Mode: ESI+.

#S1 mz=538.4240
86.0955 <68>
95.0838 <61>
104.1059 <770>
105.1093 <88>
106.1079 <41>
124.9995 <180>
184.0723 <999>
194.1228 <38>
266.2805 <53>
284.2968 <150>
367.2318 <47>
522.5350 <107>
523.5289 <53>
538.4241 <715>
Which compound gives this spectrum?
Small ions: 104.1059 C5H14NO+, 86.0955 C5H12N+. Possible markers: 104.1059 (choline). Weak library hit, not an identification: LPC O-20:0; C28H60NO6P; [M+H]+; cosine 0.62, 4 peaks. RT = 502 s

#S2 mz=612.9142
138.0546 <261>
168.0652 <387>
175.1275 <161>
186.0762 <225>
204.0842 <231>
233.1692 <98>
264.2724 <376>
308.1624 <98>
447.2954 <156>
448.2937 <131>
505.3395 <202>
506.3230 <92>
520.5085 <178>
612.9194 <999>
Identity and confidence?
Small ions: 168.0652 C8H10NO3+, 138.0546 C7H8NO2+. RT = 506 s

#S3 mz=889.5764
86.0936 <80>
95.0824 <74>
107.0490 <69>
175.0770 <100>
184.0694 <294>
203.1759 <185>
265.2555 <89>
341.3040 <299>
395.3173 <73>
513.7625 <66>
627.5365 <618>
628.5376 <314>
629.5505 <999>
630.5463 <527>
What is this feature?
Tentative composition C47H86O13P+. A better scan would help confirm this. RT = 529 s

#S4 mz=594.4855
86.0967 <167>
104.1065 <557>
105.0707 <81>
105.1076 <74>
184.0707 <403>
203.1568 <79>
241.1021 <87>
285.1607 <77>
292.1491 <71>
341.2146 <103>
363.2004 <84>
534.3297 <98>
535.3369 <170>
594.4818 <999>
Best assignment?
A weak lead: LPC O-24:0, C32H68NO6P, [M+H]+. RT = 516 s

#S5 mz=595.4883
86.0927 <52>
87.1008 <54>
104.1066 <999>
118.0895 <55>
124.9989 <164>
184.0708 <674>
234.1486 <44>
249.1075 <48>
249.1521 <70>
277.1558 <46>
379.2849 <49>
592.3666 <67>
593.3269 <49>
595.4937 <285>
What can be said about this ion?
Ion C32H69NO6P+, likely [M+H]+ of C32H68NO6P; structure open. Likely class: Glycerophospholipids. The selected precursor is its M+1 isotope peak. (p = 0.81). RT = 523 s

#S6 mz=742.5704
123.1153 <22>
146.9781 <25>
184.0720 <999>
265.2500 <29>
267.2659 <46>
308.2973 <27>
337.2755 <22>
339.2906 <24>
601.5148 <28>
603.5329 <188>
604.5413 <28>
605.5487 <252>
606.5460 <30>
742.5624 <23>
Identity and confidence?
Ion C42H81NO7P+, likely [M+H]+ of C42H80NO7P; structure open. Likely class: Glycerophospholipids. A better scan would help confirm this. (p = 0.84). RT = 478 s.
Peaks:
  m/z 742.5624 C42H81NO7P+ precursor
  m/z 605.5487 C39H73O4+
  m/z 603.5329 C39H71O4+
  m/z 267.2659 C18H35O+

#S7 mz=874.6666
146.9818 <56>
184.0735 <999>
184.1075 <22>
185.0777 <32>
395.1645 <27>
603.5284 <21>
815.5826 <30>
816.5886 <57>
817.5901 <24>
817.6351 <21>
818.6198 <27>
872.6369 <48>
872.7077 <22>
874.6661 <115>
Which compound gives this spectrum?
Ion C52H93NO7P+, likely [M+H]+ of C52H92NO7P; structure open. A better scan would help confirm this. (p = 0.74). RT = 530 s.
Peaks:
  m/z 874.6661 C52H93NO7P+ precursor
  m/z 816.5886 C48H83NO7P+ (C4H10 lost)

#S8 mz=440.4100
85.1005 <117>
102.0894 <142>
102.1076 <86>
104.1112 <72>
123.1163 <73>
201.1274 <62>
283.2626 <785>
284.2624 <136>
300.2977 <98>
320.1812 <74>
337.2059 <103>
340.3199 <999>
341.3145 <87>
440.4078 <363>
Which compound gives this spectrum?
Tentative composition C27H54NO3+. (p = 0.57). RT = 481 s.
Peaks:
  m/z 440.4078 C27H54NO3+ precursor
  m/z 340.3199 C21H42NO2+
  m/z 283.2626 C18H35O2+
  m/z 123.1163 C9H15+
  m/z 85.1005 C6H13+

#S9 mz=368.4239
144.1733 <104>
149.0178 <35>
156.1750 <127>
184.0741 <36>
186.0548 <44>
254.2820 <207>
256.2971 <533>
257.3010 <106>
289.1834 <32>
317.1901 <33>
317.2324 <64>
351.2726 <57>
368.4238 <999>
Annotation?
[M]+ of C25H54N; best candidate, uncertain: methyltrioctylammonium, CCCCCCCC[N+](C)(CCCCCCCC)CCCCCCCC. A better scan would help confirm this. (p = 0.53). RT = 522 s.
Ranked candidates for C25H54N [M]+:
  methyltrioctylammonium, CCCCCCCC[N+](C)(CCCCCCCC)CCCCCCCC, p=53%
  none of these, p=47%
Peaks:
  m/z 368.4238 C25H54N+ precursor
  m/z 256.2971 C17H38N+
  m/z 254.2820 C17H36N+
  m/z 144.1733 C9H22N+

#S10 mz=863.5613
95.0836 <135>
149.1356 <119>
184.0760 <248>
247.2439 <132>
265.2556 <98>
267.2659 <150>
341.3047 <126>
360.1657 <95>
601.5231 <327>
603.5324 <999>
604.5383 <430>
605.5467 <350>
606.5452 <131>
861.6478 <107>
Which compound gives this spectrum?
Ion C45H84O13P+, likely [M+H]+ of C45H83O13P; structure open. Likely class: Glycerophospholipids. (p = 0.82). RT = 500 s.
Peaks:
  m/z 605.5467 C39H73O4+
  m/z 603.5324 C39H71O4+
  m/z 341.3047 C21H41O3+
  m/z 267.2659 C18H35O+

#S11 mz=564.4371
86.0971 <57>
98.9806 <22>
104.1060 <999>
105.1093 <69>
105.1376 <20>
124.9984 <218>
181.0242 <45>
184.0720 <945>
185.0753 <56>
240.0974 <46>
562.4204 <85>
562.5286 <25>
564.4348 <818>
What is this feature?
A weak lead: LPC O-22:1, C30H62NO6P, [M+H]+. (p = 0.94). RT = 509 s.
Peaks:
  m/z 564.4348 C30H63NO6P+ precursor
  m/z 240.0974 C8H19NO5P+
  m/z 181.0242 C5H10O5P+
  m/z 124.9984 C2H6O4P+
  m/z 104.1060 C5H14NO+

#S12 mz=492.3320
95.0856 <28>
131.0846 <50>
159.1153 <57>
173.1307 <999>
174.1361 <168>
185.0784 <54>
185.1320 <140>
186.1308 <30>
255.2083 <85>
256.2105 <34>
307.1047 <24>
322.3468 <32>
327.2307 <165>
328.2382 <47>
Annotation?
Ion C28H46NO6+, likely [M+NH4]+ of C28H42O6; structure open. Likely class: Prenol lipids. (p = 0.89). RT = 498 s.
Ranked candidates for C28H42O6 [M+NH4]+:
  CC(=O)OCCOCCOCCOC(=O)C1(C)CCCC2(C)c3ccc(C(C)C)cc3CCC12 (in silico), p=16%
  COC(=O)CCOCCOCCOC(=O)C1(C)CCCC2(C)c3ccc(C(C)C)cc3CCC12 (in silico), p=3%
  none of these, p=81%
Peaks:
  m/z 327.2307 C22H31O2+
  m/z 255.2083 C19H27+
  m/z 185.1320 C14H17+
  m/z 173.1307 C13H17+
  m/z 159.1153 C12H15+
  m/z 131.0846 C10H11+

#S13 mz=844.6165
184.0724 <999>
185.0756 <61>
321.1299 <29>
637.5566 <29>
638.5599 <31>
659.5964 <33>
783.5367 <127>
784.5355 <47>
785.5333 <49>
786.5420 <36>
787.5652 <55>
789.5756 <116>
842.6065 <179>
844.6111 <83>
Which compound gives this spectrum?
Tentative composition C48H88NNaO7P+. (p = 0.52). RT = 537 s

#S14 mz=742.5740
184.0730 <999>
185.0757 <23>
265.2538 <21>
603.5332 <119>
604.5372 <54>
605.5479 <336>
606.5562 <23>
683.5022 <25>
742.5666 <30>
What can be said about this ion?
Ion C42H81NO7P+, likely [M+H]+ of C42H80NO7P; structure open. Likely class: Glycerophospholipids. A better scan would help confirm this. (p = 0.84). RT = 482 s.
Peaks:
  m/z 742.5666 C42H81NO7P+ precursor
  m/z 605.5479 C39H73O4+
  m/z 603.5332 C39H71O4+

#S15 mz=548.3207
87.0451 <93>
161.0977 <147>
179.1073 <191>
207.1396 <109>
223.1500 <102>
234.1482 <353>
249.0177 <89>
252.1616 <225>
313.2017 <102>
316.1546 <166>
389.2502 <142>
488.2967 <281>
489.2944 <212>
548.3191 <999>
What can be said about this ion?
Neutral losses: C2H4O2 to 488.2967. RT = 472 s

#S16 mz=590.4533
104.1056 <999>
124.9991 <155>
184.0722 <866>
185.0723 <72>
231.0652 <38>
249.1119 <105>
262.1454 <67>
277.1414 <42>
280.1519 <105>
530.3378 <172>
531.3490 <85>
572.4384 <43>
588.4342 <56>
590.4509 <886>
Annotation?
Ion C32H65NO6P+, likely [M+H]+ of C32H64NO6P; structure open. Likely class: Glycerophospholipids. (p = 0.89). RT = 522 s.
Peaks:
  m/z 590.4509 C32H65NO6P+ precursor
  m/z 572.4384 C32H63NO5P+ (H2O lost)
  m/z 124.9991 C2H6O4P+
  m/z 104.1056 C5H14NO+

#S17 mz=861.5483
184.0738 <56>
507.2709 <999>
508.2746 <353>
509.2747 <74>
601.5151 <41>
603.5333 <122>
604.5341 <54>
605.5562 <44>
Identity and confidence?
A weak lead: PI 36:3, C45H81O13P, [M+H]+. A better scan would help confirm this. (p = 0.65). RT = 482 s.
Peaks:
  m/z 603.5333 C39H71O4+
  m/z 601.5151 C39H69O4+
  m/z 507.2709 C24H44O9P+

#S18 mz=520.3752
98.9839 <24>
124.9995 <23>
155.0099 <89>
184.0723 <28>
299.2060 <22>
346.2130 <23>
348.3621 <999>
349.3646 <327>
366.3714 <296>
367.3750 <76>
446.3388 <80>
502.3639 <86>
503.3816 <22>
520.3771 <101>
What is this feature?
Likely the lipid LPE O-22:2 (C27H54NO6P, [M+H]+). (p = 0.88). RT = 507 s.
Peaks:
  m/z 520.3771 C27H55NO6P+ precursor
  m/z 502.3639 C27H53NO5P+ (H2O lost)
  m/z 446.3388 C24H49NO4P+ (C3H6O2 lost)
  m/z 366.3714 C24H48NO+
  m/z 348.3621 C24H46N+
  m/z 155.0099 C3H8O5P+

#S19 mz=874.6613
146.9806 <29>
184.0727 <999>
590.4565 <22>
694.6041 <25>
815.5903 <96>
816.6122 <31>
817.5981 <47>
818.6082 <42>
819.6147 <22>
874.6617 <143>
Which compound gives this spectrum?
Ion C52H93NO7P+, likely [M+H]+ of C52H92NO7P; structure open. A better scan would help confirm this. (p = 0.72). RT = 528 s.
Peaks:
  m/z 874.6617 C52H93NO7P+ precursor
  m/z 815.5903 C49H84O7P+ (C3H9N lost)

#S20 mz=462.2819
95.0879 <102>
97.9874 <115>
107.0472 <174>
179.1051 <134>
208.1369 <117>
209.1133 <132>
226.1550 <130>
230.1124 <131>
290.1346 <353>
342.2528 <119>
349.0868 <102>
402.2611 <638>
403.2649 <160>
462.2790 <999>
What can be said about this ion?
Tentative composition C24H41NNaO6+. (p = 0.59). RT = 477 s.
Peaks:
  m/z 462.2790 C24H41NNaO6+ precursor
  m/z 342.2528 C23H34O2+•
  m/z 290.1346 C14H21NNaO4+
  m/z 230.1124 C12H17NNaO2+
  m/z 226.1550 C14H21NNa+
  m/z 209.1133 C10H18NaO3+
  m/z 179.1051 C11H15O2+
  m/z 97.9874 C3NO3+

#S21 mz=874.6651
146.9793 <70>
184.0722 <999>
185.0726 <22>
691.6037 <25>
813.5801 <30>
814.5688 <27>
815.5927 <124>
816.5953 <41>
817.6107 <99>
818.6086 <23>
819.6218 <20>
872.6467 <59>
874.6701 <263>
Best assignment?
A weak lead: PC O-44:7, C52H92NO7P, [M+H]+. A better scan would help confirm this. (p = 0.69). RT = 537 s.
Peaks:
  m/z 874.6701 C52H93NO7P+ precursor
  m/z 815.5927 C49H84O7P+ (C3H9N lost)

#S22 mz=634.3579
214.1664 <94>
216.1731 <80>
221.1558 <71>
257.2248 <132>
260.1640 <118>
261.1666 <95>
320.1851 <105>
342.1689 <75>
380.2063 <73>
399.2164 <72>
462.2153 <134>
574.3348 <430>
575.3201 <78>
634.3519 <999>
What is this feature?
Neutral losses: C2H4O2 to 574.3348. RT = 478 s

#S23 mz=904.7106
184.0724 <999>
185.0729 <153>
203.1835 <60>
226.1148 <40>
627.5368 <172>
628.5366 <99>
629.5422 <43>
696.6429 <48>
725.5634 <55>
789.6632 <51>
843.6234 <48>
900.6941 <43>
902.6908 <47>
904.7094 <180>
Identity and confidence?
A weak lead: PC O-46:6, C54H98NO7P, [M+H]+. A better scan would help confirm this. (p = 0.69). RT = 532 s.
Peaks:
  m/z 904.7094 C54H99NO7P+ precursor
  m/z 628.5366 C37H75NO4P+

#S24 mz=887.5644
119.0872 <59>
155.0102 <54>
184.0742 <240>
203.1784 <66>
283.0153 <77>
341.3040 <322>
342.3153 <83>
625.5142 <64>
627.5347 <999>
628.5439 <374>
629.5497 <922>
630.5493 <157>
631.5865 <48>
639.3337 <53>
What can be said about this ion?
Tentative composition C47H84O13P+. RT = 517 s

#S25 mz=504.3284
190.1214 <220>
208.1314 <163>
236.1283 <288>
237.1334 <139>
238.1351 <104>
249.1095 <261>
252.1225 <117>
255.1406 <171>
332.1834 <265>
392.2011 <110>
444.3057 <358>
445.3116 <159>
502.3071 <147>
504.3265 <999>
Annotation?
Neutral losses: C2H4O2 to 444.3057. RT = 524 s

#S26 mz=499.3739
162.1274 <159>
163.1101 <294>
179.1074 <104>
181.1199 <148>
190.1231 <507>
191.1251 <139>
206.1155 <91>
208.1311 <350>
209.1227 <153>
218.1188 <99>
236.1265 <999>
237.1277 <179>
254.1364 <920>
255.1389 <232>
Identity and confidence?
Tentative composition C27H51N2O6+. (p = 0.61). RT = 525 s.
Peaks:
  m/z 254.1364 C13H20NO4+
  m/z 236.1265 C13H18NO3+
  m/z 208.1311 C12H18NO2+
  m/z 206.1155 C12H16NO2+
  m/z 163.1101 C11H15O+
  m/z 162.1274 C11H16N+

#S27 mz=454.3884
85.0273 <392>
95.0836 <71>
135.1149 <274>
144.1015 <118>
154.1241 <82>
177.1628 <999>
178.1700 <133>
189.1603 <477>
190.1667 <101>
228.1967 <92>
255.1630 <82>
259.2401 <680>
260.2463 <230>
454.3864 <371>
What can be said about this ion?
Tentative composition C27H52NO4+. RT = 515 s

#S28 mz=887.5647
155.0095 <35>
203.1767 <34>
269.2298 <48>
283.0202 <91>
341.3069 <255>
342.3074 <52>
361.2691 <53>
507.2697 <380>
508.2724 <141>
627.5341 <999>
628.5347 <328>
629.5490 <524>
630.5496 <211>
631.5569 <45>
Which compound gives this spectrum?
A weak lead: PI 38:4, C47H83O13P, [M+H]+. (p = 0.52). RT = 480 s.
Peaks:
  m/z 629.5490 C41H73O4+
  m/z 627.5341 C41H71O4+
  m/z 507.2697 C24H44O9P+
  m/z 283.0202 C8H12O9P+

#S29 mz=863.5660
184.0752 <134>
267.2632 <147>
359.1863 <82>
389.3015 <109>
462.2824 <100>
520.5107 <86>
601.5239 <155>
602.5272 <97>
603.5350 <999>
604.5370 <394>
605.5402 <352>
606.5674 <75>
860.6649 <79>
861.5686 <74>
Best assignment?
Tentative composition C45H84O13P+. A better scan would help confirm this. RT = 469 s

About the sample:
Organism or sample type: Homo sapiens
Acquired on: maXis
This injection: clinical group: cystic fibrosis; extract: ethyl acetate and methanol; method: Bruker maXis Impact II, C18 reversed-phase LC-MS/MS; material: sputum
Project: Longitudinal CF Sputum Samples
Repository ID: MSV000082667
